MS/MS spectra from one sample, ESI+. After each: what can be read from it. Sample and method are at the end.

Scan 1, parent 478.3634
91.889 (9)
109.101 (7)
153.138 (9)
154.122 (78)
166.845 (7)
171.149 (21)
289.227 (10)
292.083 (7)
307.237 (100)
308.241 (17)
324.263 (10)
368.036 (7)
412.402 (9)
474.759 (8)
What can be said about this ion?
Ion formula probably C27H48N3O4+. Retention time: 3.8 min.

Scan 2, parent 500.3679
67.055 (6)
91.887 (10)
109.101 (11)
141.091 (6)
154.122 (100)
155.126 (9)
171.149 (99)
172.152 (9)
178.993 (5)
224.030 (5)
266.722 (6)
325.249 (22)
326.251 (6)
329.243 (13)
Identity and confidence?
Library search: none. Ranked ion formulas (unconfirmed): C26H50N3O6+ 0.26. Low-mass fragments fit 154.122 C9H16NO+, 109.101 C8H13+, 67.055 C5H7+. Retention time: 3.8 min.

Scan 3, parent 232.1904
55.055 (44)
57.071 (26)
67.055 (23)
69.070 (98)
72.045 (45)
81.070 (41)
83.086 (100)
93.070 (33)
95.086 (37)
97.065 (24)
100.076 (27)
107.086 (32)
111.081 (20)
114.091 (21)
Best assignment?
C12H26NO3+; most likely C12H25NO3 as [M+H]+. No structure assigned. Retention time: 3.8 min.
Peak assignments: m/z 114.091 C6H12NO+ (loss of C6H14O2); m/z 111.081 C7H11O+ (loss of C5H15NO2); m/z 107.086 C8H11+ (loss of C4H15NO3); m/z 100.076 C5H10NO+ (loss of C7H16O2); m/z 97.065 C6H9O+ (loss of C6H17NO2); m/z 95.086 C7H11+ (loss of C5H15NO3); m/z 93.070 C7H9+ (loss of C5H17NO3); m/z 83.086 C6H11+ (loss of C6H15NO3); m/z 81.070 C6H9+ (loss of C6H17NO3); m/z 72.045 C3H6NO+ (loss of C9H20O2); m/z 69.070 C5H9+ (loss of C7H17NO3); m/z 67.055 C5H7+ (loss of C7H19NO3); m/z 57.071 C4H9+ (loss of C8H17NO3); m/z 55.055 C4H7+ (loss of C8H19NO3)

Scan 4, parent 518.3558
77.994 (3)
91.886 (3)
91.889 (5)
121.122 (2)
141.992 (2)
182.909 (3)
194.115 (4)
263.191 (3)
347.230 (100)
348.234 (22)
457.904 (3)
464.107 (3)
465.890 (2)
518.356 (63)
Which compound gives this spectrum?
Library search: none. Ranked ion formulas (unconfirmed): C25H54NNaO6P+ 0.21. Retention time: 3.9 min.

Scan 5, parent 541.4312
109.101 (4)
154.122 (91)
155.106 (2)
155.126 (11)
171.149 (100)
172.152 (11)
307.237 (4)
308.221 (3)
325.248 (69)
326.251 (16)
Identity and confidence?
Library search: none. Ranked ion formulas (unconfirmed): C29H57N4O5+ 0.46. Retention time: 3.9 min.

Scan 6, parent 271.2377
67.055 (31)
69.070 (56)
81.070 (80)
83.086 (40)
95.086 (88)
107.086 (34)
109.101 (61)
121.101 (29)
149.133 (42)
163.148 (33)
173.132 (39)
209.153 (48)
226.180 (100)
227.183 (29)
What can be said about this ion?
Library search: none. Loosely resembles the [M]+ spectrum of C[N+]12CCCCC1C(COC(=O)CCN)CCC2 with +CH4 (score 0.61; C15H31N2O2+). Ranked ion formulas (unconfirmed): C15H31N2O2+ 0.53. The first would be C15H30N2O2 as [M+H]+. If C15H31N2O2+: main product ions: 226.180 C13H24NO2+, 163.148 C12H19+, 149.133 C11H17+, 121.101 C9H13+, 109.101 C8H13+, 107.086 C8H11+, 95.086 C7H11+, 83.086 C6H11+, 81.070 C6H9+, 69.070 C5H9+, 67.055 C5H7+. Neutral losses: C2H7N to 226.180. Retention time: 3.9 min.

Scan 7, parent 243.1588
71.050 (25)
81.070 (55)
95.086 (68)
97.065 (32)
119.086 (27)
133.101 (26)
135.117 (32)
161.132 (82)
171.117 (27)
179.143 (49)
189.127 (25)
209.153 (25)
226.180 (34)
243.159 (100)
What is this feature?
C13H23O4+; most likely C13H22O4 as [M+H]+. No structure assigned. Class: Fatty Acyls. Retention time: 3.9 min.
Peak assignments: m/z 243.159 C13H23O4+ (precursor); m/z 189.127 C13H17O+ (loss of 3 H2O); m/z 179.143 C12H19O+ (loss of CH2O2 + H2O); m/z 171.117 C13H15+ (loss of H8O4); m/z 161.132 C12H17+ (loss of CH6O4); m/z 135.117 C10H15+ (loss of C3H8O4); m/z 133.101 C10H13+ (loss of C3H10O4); m/z 119.086 C9H11+ (loss of C4H12O4); m/z 97.065 C6H9O+ (loss of C7H14O3); m/z 95.086 C7H11+ (loss of C6H12O4); m/z 81.070 C6H9+ (loss of C7H14O4); m/z 71.050 C4H7O+ (loss of C9H16O3)

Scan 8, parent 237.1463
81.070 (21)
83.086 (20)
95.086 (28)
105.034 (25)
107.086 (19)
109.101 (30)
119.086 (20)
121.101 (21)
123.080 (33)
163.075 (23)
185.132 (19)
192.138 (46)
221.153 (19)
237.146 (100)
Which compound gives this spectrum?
Ion formula probably C12H22NaO3+. The call may need more than this one scan. Retention time: 4.0 min.
Peak assignments: m/z 237.146 C12H22NaO3+ (precursor); m/z 123.080 C8H11O+ (loss of C4H11NaO2); m/z 121.101 C9H13+ (loss of C3H9NaO3); m/z 119.086 C9H11+ (loss of C3H11NaO3); m/z 109.101 C8H13+ (loss of C4H9NaO3); m/z 107.086 C8H11+ (loss of C4H11NaO3); m/z 95.086 C7H11+ (loss of C5H11NaO3); m/z 83.086 C6H11+ (loss of C6H11NaO3); m/z 81.070 C6H9+ (loss of C6H13NaO3)

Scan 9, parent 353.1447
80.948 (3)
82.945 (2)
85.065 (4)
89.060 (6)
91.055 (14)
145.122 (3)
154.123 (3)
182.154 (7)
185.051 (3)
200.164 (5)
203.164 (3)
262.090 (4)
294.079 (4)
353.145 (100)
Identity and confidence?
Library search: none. Ranked ion formulas (unconfirmed): C15H21N4O6+ 0.26. Low-mass fragments fit 154.123 C9H16NO+, 145.122 C8H17O2+, 91.055 C7H7+, 89.060 C4H9O2+, 85.065 C5H9O+. Commonly read as 91.055 (benzyl or tropylium), 89.060 (polyethylene glycol unit), though other structures fit. Retention time: 4.0 min.

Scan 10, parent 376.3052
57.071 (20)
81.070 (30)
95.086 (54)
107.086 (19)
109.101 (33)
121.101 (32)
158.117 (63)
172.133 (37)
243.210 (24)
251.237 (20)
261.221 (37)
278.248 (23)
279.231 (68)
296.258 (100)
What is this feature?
Ion formula probably C20H42NO5+. Retention time: 4.1 min.
Peak assignments: m/z 279.231 C18H31O2+ (loss of C2H11NO3); m/z 278.248 C18H32NO+ (loss of C2H10O4); m/z 261.221 C18H29O+ (loss of C2H13NO4); m/z 251.237 C17H31O+ (loss of C3H11NO4); m/z 243.210 C18H27+ (loss of C2H15NO5); m/z 172.133 C9H18NO2+; m/z 158.117 C8H16NO2+; m/z 121.101 C9H13+; m/z 109.101 C8H13+; m/z 107.086 C8H11+; m/z 95.086 C7H11+; m/z 81.070 C6H9+; m/z 57.071 C4H9+

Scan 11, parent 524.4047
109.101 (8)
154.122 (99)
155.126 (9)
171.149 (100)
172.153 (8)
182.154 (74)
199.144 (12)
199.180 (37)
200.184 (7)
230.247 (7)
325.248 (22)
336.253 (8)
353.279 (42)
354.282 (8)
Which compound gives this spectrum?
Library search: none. No formula scored well. Low-mass fragments fit 154.122 C9H16NO+, 109.101 C8H13+. Retention time: 4.2 min.

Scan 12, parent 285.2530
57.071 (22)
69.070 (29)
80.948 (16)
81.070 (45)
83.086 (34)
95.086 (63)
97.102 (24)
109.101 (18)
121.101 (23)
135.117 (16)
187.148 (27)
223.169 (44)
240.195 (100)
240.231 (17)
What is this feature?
Ion formula probably C16H33N2O2+. The call may need more than this one scan. Retention time: 4.2 min.
Peak assignments: m/z 240.195 C14H26NO2+ (loss of C2H7N); m/z 135.117 C10H15+ (loss of C6H18N2O2); m/z 121.101 C9H13+ (loss of C7H20N2O2); m/z 109.101 C8H13+ (loss of C8H20N2O2); m/z 97.102 C7H13+ (loss of C9H20N2O2); m/z 95.086 C7H11+ (loss of C9H22N2O2); m/z 83.086 C6H11+; m/z 81.070 C6H9+; m/z 69.070 C5H9+; m/z 57.071 C4H9+

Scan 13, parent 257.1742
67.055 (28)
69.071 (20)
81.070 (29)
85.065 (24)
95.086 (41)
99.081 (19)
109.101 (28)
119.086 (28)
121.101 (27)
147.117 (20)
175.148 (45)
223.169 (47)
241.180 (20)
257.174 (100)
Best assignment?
The ion is C14H25O4+. Retention time: 4.3 min.
Peak assignments: m/z 257.174 C14H25O4+ (precursor); m/z 175.148 C13H19+ (loss of CH6O4); m/z 147.117 C11H15+ (loss of C3H10O4); m/z 121.101 C9H13+ (loss of C5H12O4); m/z 119.086 C9H11+ (loss of C5H14O4); m/z 109.101 C8H13+ (loss of C6H12O4); m/z 99.081 C6H11O+ (loss of C8H14O3); m/z 95.086 C7H11+ (loss of C7H14O4); m/z 85.065 C5H9O+ (loss of C9H16O3); m/z 81.070 C6H9+ (loss of C8H16O4); m/z 69.071 C5H9+ (loss of C9H16O4); m/z 67.055 C5H7+ (loss of C9H18O4)

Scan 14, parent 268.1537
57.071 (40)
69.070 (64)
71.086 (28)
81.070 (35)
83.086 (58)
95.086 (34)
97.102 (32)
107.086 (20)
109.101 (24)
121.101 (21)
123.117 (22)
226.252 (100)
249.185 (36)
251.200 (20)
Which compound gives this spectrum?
Ion formula probably C14H22NO4+. Retention time: 4.4 min.
Peak assignments: m/z 123.117 C9H15+ (loss of C5H7NO4); m/z 121.101 C9H13+ (loss of C5H9NO4); m/z 109.101 C8H13+ (loss of C6H9NO4); m/z 107.086 C8H11+ (loss of C6H11NO4); m/z 97.102 C7H13+ (loss of C7H9NO4); m/z 95.086 C7H11+ (loss of C7H11NO4); m/z 83.086 C6H11+ (loss of C8H11NO4); m/z 81.070 C6H9+ (loss of C8H13NO4); m/z 71.086 C5H11+ (loss of C9H11NO4); m/z 69.070 C5H9+ (loss of C9H13NO4); m/z 57.071 C4H9+

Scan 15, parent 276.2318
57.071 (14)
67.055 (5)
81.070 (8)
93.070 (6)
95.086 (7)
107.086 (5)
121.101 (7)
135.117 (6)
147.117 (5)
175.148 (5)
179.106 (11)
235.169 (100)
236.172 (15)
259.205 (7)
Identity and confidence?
Ion formula probably C18H30NO+. Some main peaks are unassigned, so the spectrum may be mixed. Retention time: 4.4 min.

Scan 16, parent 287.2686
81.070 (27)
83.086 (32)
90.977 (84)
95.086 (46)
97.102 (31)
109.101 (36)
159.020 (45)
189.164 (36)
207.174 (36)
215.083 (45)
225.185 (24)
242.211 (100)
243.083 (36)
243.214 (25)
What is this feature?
Ion formula probably C16H35N2O2+. Retention time: 4.5 min.
Peak assignments: m/z 242.211 C14H28NO2+ (loss of C2H7N); m/z 109.101 C8H13+ (loss of C8H22N2O2); m/z 97.102 C7H13+ (loss of C9H22N2O2); m/z 95.086 C7H11+ (loss of C9H24N2O2); m/z 83.086 C6H11+; m/z 81.070 C6H9+

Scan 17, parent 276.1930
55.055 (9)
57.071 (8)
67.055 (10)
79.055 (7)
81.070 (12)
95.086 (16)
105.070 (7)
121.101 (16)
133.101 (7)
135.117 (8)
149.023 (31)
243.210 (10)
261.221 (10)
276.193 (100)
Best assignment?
Ion formula probably C15H27NNaO2+. This ion alone may not settle the call. Retention time: 4.5 min.
Peak assignments: m/z 276.193 C15H27NNaO2+ (precursor); m/z 135.117 C10H15+ (loss of C5H12NNaO2); m/z 133.101 C10H13+ (loss of C5H14NNaO2); m/z 121.101 C9H13+ (loss of C6H14NNaO2); m/z 105.070 C8H9+ (loss of C7H18NNaO2); m/z 95.086 C7H11+ (loss of C8H16NNaO2); m/z 81.070 C6H9+ (loss of C9H18NNaO2); m/z 79.055 C6H7+ (loss of C9H20NNaO2); m/z 67.055 C5H7+; m/z 57.071 C4H9+; m/z 55.055 C4H7+

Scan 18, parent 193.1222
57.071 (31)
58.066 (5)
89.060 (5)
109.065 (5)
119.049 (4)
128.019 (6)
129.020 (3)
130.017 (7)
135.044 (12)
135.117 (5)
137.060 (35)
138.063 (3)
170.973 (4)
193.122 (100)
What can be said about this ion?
C12H17O2+; most likely C12H16O2 as [M+H]+. No structure assigned. Retention time: 4.5 min.
Peak assignments: m/z 193.122 C12H17O2+ (precursor); m/z 137.060 C8H9O2+ (loss of C4H8); m/z 135.117 C10H15+ (loss of C2H2O2); m/z 135.044 C8H7O2+ (loss of C4H10); m/z 119.049 C8H7O+ (loss of C4H10O); m/z 109.065 C7H9O+ (loss of C5H8O); m/z 57.071 C4H9+ (loss of C8H8O2)

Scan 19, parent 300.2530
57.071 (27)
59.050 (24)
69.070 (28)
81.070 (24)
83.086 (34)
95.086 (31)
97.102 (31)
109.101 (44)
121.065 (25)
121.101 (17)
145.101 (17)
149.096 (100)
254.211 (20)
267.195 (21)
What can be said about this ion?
C17H34NO3+; most likely C17H30O3 as [M+NH4]+. No structure assigned. Retention time: 4.5 min.
Peak assignments: m/z 254.211 C15H28NO2+ (loss of C2H6O); m/z 149.096 C10H13O+ (loss of C7H21NO2); m/z 145.101 C11H13+ (loss of C6H21NO3); m/z 121.101 C9H13+ (loss of C8H21NO3); m/z 121.065 C8H9O+ (loss of C9H25NO2); m/z 109.101 C8H13+ (loss of C9H21NO3); m/z 97.102 C7H13+; m/z 95.086 C7H11+; m/z 83.086 C6H11+; m/z 81.070 C6H9+; m/z 69.070 C5H9+; m/z 59.050 C3H7O+; m/z 57.071 C4H9+

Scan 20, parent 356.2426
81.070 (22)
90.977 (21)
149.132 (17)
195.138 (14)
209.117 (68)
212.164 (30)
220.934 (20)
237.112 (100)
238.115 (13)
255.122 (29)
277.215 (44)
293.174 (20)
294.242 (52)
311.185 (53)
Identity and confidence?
Ion formula probably C19H34NO5+. Retention time: 4.5 min.
Peak assignments: m/z 311.185 C17H27O5+ (loss of C2H7N); m/z 294.242 C18H32NO2+ (loss of CH2O3); m/z 293.174 C17H25O4+ (loss of C2H9NO); m/z 255.122 C13H19O5+ (loss of C6H15N); m/z 212.164 C12H22NO2+ (loss of C7H12O3); m/z 209.117 C12H17O3+ (loss of C7H17NO2); m/z 195.138 C12H19O2+ (loss of C7H15NO3); m/z 149.132 C11H17+; m/z 81.070 C6H9+
Possible structures (probability): Dodecyl gallate, CCCCCCCCCCCCOC(=O)c1cc(O)c(O)c(O)c1 as [M+NH4]+, p=8%; CCCCCC(O)C=CC=C(CCCCCCCC(=O)OC)[N+](=O)[O-] as [M+H]+, p=4%; none of these, p=88%

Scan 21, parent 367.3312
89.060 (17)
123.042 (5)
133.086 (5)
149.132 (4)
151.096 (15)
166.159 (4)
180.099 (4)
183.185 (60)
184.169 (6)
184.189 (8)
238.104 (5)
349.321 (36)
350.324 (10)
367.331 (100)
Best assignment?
C22H43N2O2+; most likely C22H42N2O2 as [M+H]+. No structure assigned. Retention time: 4.6 min.
Peak assignments: m/z 367.331 C22H43N2O2+ (precursor); m/z 349.321 C22H41N2O+ (loss of H2O); m/z 184.169 C11H22NO+ (loss of C11H21NO); m/z 183.185 C11H23N2+ (loss of C11H20O2); m/z 166.159 C11H20N+; m/z 149.132 C11H17+
Possible structures for C22H42N2O2 [M+H]+ (probability): 1,13-diazacyclotetracosane-2,14-dione, O=C1CCCCCCCCCCNC(=O)CCCCCCCCCCN1, p=49%; none of these, p=51%

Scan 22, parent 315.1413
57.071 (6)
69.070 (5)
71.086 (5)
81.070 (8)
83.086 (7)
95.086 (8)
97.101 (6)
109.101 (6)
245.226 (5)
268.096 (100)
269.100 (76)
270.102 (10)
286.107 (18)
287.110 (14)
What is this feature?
Ion formula probably C18H20NO4+. What was isolated is the M+1 isotope of that ion. Retention time: 4.7 min.

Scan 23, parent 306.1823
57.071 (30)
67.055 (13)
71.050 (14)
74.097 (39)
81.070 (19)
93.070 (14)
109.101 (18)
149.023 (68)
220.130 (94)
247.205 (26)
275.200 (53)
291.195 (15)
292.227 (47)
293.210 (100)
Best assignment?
Ion formula probably C16H29KNO2+. This ion alone may not settle the call. Some main peaks are unassigned, so the spectrum may be mixed. Retention time: 4.7 min.

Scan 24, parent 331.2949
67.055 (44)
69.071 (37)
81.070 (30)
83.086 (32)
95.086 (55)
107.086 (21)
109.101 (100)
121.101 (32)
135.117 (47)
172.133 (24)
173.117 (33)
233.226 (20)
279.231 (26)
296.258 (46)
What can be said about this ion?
Ion formula probably C18H39N2O3+. This ion alone may not settle the call. Retention time: 4.8 min.
Peak assignments: m/z 296.258 C18H34NO2+ (loss of H2O + NH3); m/z 233.226 C17H29+ (loss of CH10N2O3); m/z 173.117 C9H17O3+ (loss of C9H22N2); m/z 172.133 C9H18NO2+ (loss of C9H21NO); m/z 135.117 C10H15+ (loss of C8H24N2O3); m/z 121.101 C9H13+; m/z 109.101 C8H13+; m/z 107.086 C8H11+; m/z 95.086 C7H11+; m/z 83.086 C6H11+; m/z 81.070 C6H9+; m/z 69.071 C5H9+; m/z 67.055 C5H7+

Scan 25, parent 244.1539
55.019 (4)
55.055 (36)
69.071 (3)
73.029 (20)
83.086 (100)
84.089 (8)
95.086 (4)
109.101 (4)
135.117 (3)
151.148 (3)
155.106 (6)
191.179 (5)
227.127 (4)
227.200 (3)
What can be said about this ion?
Tentatively 1,6-Bis(acryloyloxy)hexane, C=CC(=O)OCCCCCCOC(=O)C=C (C12H18O4, [M+NH4]+). Class: Fatty Acyls. Retention time: 4.8 min.
Peak assignments: m/z 227.127 C12H19O4+ (loss of NH3); m/z 155.106 C9H15O2+ (loss of C3H7NO2); m/z 109.101 C8H13+ (loss of C4H9NO4); m/z 83.086 C6H11+ (loss of C6H11NO4); m/z 73.029 C3H5O2+ (loss of C9H17NO2); m/z 55.055 C4H7+ (loss of C8H15NO4); m/z 55.019 C3H3O+ (loss of C9H19NO3)
Possible structures for C12H18O4 [M+NH4]+ (probability): 1,6-Bis(acryloyloxy)hexane, C=CC(=O)OCCCCCCOC(=O)C=C, p=61%; (3-methyl-5-prop-2-enoyloxypentyl) prop-2-enoate, C=CC(=O)OCCC(C)CCOC(=O)C=C, p=7%; 2-prop-2-enoyloxyhexyl prop-2-enoate, C=CC(=O)OCC(CCCC)OC(=O)C=C, p=4%; 5-prop-2-enoyloxyhexyl prop-2-enoate, C=CC(=O)OCCCCC(C)OC(=O)C=C, p=3%; none of these, p=25%

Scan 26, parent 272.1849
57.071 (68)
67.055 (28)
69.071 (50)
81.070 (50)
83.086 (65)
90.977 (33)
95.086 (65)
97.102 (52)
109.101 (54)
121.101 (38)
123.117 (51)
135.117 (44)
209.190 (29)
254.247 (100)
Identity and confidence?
Ion formula probably C14H26NO4+. Retention time: 4.8 min.
Peak assignments: m/z 135.117 C10H15+ (loss of C4H11NO4); m/z 123.117 C9H15+ (loss of C5H11NO4); m/z 121.101 C9H13+ (loss of C5H13NO4); m/z 109.101 C8H13+ (loss of C6H13NO4); m/z 97.102 C7H13+ (loss of C7H13NO4); m/z 95.086 C7H11+ (loss of C7H15NO4); m/z 83.086 C6H11+ (loss of C8H15NO4); m/z 81.070 C6H9+ (loss of C8H17NO4); m/z 69.071 C5H9+; m/z 67.055 C5H7+; m/z 57.071 C4H9+

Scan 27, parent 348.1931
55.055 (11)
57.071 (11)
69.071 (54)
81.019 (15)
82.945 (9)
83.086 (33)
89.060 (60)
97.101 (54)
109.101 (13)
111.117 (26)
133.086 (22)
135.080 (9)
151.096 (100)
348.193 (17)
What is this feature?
Ion formula probably C18H31KNO3+. This ion alone may not settle the call. Retention time: 4.8 min.
Peak assignments: m/z 348.193 C18H31KNO3+ (precursor); m/z 135.080 C9H11O+; m/z 111.117 C8H15+; m/z 109.101 C8H13+; m/z 97.101 C7H13+; m/z 83.086 C6H11+; m/z 69.071 C5H9+; m/z 57.071 C4H9+; m/z 55.055 C4H7+

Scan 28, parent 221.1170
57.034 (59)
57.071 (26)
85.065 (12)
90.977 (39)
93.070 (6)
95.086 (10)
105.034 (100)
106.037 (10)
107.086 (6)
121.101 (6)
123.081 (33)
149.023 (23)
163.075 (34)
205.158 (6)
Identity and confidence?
Ion formula probably C13H17O3+. This ion alone may not settle the call. Retention time: 5.0 min.
Peak assignments: m/z 163.075 C10H11O2+ (loss of C3H6O); m/z 149.023 C8H5O3+ (loss of C5H12); m/z 123.081 C8H11O+ (loss of C5H6O2); m/z 121.101 C9H13+ (loss of C4H4O3); m/z 107.086 C8H11+ (loss of C5H6O3); m/z 105.034 C7H5O+ (loss of C6H12O2); m/z 95.086 C7H11+ (loss of C6H6O3); m/z 93.070 C7H9+ (loss of C6H8O3); m/z 85.065 C5H9O+ (loss of C8H8O2); m/z 57.071 C4H9+ (loss of C9H8O3); m/z 57.034 C3H5O+ (loss of C10H12O2)

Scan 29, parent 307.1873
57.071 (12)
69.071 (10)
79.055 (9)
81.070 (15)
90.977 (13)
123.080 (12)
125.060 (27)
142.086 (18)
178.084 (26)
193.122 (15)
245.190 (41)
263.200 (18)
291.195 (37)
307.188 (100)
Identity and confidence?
Ion formula probably C16H28NaO4+. This ion alone may not settle the call. Retention time: 5.0 min.

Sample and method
MS platform: Q Exactive
Study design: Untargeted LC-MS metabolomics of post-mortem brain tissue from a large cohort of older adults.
Material: standard mix
Run type: standard
Dataset: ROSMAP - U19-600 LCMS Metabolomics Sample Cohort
